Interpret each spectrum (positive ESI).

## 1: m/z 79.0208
- Big peaks [above 25% of base peak]: 48.9745 [HOS+]	63.9974
- Mid-size peaks [5-25%]: 46.9949 [CH3S+]	55.9796	61.0098 [C2H5S+]	62.0170	62.9898 [CH3OS+]	65.4786	67.9918	79.0223 [precursor]
Annotation?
[M+H]+ of C2H6OS, probably Dimethyl sulfoxide, C[S+](C)[O-]. Estimated probability 0.77. RT = 29.5 min.
Ranked candidates for C2H6OS [M+H]+: Dimethyl sulfoxide, C[S+](C)[O-], p=77%; other, p=23%

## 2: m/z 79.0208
- Big peaks [above 25% of base peak]: 63.9972
- Mid-size peaks [5-25%]: 47.9657	48.9900	54.4970	60.9724	62.9890 [CH3OS+]	64.9754
- Small peaks [below 5%]: 64.9665	68.5007
What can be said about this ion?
[M+H]+ of C2H6OS, probably Dimethyl sulfoxide, C[S+](C)[O-]. This scan alone may not settle the call. Estimated probability 0.73. RT = 29.4 min.
Ranked candidates for C2H6OS [M+H]+: Dimethyl sulfoxide, C[S+](C)[O-], p=73%; other, p=27%

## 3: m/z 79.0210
- Big peaks [above 25% of base peak]: 63.9972	79.0208 [precursor]
- Mid-size peaks [5-25%]: 46.9940	48.9739 [HOS+]	60.4818	61.0102 [C2H5S+]	62.0191
- Small peaks [below 5%]: 62.9901 [CH3OS+]	64.9752	65.4788
What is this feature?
[M+H]+ of C2H6OS, probably Dimethyl sulfoxide, C[S+](C)[O-]. Estimated probability 0.78. RT = 29.0 min.
Ranked candidates for C2H6OS [M+H]+: Dimethyl sulfoxide, C[S+](C)[O-], p=78%; other, p=22%

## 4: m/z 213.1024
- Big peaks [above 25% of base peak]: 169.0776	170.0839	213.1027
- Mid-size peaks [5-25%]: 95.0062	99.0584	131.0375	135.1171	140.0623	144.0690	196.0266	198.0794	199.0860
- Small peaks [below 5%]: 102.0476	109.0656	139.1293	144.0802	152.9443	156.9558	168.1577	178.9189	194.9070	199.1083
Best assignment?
The ion is C13H13N2O+. This scan alone may not settle the call. RT = 29.5 min

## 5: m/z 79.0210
- Big peaks [above 25% of base peak]: 63.9974	79.0207 [precursor]
- Mid-size peaks [5-25%]: 46.9948 [CH3S+]	51.4753	61.0105 [C2H5S+]	62.0196	64.0223	65.0003	65.9772	69.4848
Best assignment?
[M+H]+ of C2H6OS, probably Dimethyl sulfoxide, C[S+](C)[O-]. Estimated probability 0.77. RT = 29.2 min.
Ranked candidates for C2H6OS [M+H]+: Dimethyl sulfoxide, C[S+](C)[O-], p=77%; other, p=23%

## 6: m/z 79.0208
- Big peaks [above 25% of base peak]: 63.9974	79.0208 [precursor]
- Mid-size peaks [5-25%]: 48.9748 [HOS+]	61.0101 [C2H5S+]	62.0188	67.9919
- Small peaks [below 5%]: 69.4849
Best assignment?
[M+H]+ of C2H6OS, probably Dimethyl sulfoxide, C[S+](C)[O-]. Estimated probability 0.89. RT = 29.0 min.
Ranked candidates for C2H6OS [M+H]+: Dimethyl sulfoxide, C[S+](C)[O-], p=89%; other, p=11%

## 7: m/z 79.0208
- Big peaks [above 25% of base peak]: 63.9975	79.0216 [precursor]
- Mid-size peaks [5-25%]: 46.9951 [CH3S+]	61.0100 [C2H5S+]	62.0180	62.9896 [CH3OS+]	68.4928
- Small peaks [below 5%]: 62.0084
Annotation?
[M+H]+ of C2H6OS, probably Dimethyl sulfoxide, C[S+](C)[O-]. Estimated probability 0.78. RT = 29.7 min.
Ranked candidates for C2H6OS [M+H]+: Dimethyl sulfoxide, C[S+](C)[O-], p=78%; other, p=22%

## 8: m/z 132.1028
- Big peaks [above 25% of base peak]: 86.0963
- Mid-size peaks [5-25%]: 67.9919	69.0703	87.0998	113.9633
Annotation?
Small ions: 86.0963 C5H12N+, 69.0703 C5H9+. Formula: undetermined. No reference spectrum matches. RT = 28.8 min

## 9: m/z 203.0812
- Big peaks [above 25% of base peak]: 185.0705 [C11H9N2O+]	186.0742	203.0825 [precursor]
- Mid-size peaks [5-25%]: 54.0325	77.0377	82.0289 [C4H4NO+]	83.0843	84.9589	91.0551 [C7H7+]	105.0326	128.0493 [C9H6N+]	129.0579	130.0410	130.0645 [C9H8N+]	132.0454 [C8H6NO+]	140.0493 [C10H6N+]	142.0649 [C10H8N+]	143.9990	158.0590	162.9739	175.0518
- Small peaks [below 5%]: 114.9415
Identity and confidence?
Tentatively Vasicinone, O=c1c2ccccc2nc2n1CCC2O (C11H10N2O2, [M+H]+). This scan alone may not settle the call. Estimated probability 0.54. RT = 28.9 min.
Ranked candidates for C11H10N2O2 [M+H]+: Vasicinone, O=c1c2ccccc2nc2n1CCC2O, p=54%; other, p=46%

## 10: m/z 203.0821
- Big peaks [above 25% of base peak]: 185.0718 [C11H9N2O+]	203.0815 [precursor]
- Mid-size peaks [5-25%]: 77.0373	86.0970	104.0491 [C7H6N+]	130.0640	140.0509	143.9966	184.0663	186.0757
- Small peaks [below 5%]: 82.0646 [C5H8N+]	84.9589	133.0753 [C8H9N2+]	142.0541	155.0599 [C10H7N2+]	157.0768 [C10H9N2+]
Which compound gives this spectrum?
Tentatively Vasicinone, O=c1c2ccccc2nc2n1CCC2O (C11H10N2O2, [M+H]+). This scan alone may not settle the call. Estimated probability 0.54. RT = 29.5 min.
Ranked candidates for C11H10N2O2 [M+H]+: Vasicinone, O=c1c2ccccc2nc2n1CCC2O, p=54%; other, p=46%

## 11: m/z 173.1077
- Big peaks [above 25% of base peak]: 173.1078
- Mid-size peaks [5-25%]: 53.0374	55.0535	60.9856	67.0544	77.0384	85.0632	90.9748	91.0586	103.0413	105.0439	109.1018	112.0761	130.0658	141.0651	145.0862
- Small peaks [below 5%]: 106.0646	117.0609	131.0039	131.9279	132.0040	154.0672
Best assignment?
Tentative composition C11H13N2+. This scan alone may not settle the call. RT = 29.2 min

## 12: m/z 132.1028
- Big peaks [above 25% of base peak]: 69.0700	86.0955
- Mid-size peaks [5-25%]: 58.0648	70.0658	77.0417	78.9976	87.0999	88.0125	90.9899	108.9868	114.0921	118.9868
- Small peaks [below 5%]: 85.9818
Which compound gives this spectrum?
Small ions: 114.0921 C6H12NO+, 69.0700 C5H9+, 58.0648 C3H8N+. Formula: undetermined. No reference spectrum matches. RT = 29.2 min

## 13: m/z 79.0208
- Big peaks [above 25% of base peak]: 46.9931	48.9742 [HOS+]	62.0187	63.9976	74.4846	79.0204 [precursor]
- Mid-size peaks [5-25%]: 45.9876	47.9647	61.0115 [C2H5S+]	62.9894 [CH3OS+]	64.9751	65.4776	72.9902
What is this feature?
[M+H]+ of C2H6OS, probably Dimethyl sulfoxide, C[S+](C)[O-]. Estimated probability 0.75. RT = 29.5 min.
Ranked candidates for C2H6OS [M+H]+: Dimethyl sulfoxide, C[S+](C)[O-], p=75%; other, p=25%

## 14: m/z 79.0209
- Big peaks [above 25% of base peak]: 61.0106 [C2H5S+]	63.9975	79.0212 [precursor]
- Mid-size peaks [5-25%]: 46.9937	62.9899 [CH3OS+]
Identity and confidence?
[M+H]+ of C2H6OS, probably Dimethyl sulfoxide, C[S+](C)[O-]. Estimated probability 0.78. RT = 28.8 min.
Ranked candidates for C2H6OS [M+H]+: Dimethyl sulfoxide, C[S+](C)[O-], p=78%; other, p=22%

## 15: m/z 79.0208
- Big peaks [above 25% of base peak]: 63.9973
- Mid-size peaks [5-25%]: 46.9945 [CH3S+]	48.9739 [HOS+]	61.0102 [C2H5S+]	69.4862	76.9986	79.0199
What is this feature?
[M+H]+ of C2H6OS, probably Dimethyl sulfoxide, C[S+](C)[O-]. Estimated probability 0.78. RT = 29.0 min.
Ranked candidates for C2H6OS [M+H]+: Dimethyl sulfoxide, C[S+](C)[O-], p=78%; other, p=22%

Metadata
Organism or sample type: Pseudomonas aeruginosa
MS platform: timsTOF Pro
Time: grown to OD600 about 2
Strain: isolate MHH17704
Method: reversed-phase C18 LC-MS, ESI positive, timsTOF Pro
Material: bacterial cell pellet
Medium: LB medium
Extract: methanol
Dataset: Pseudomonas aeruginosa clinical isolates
Tags: Pseudomonas aeruginosa
Accession: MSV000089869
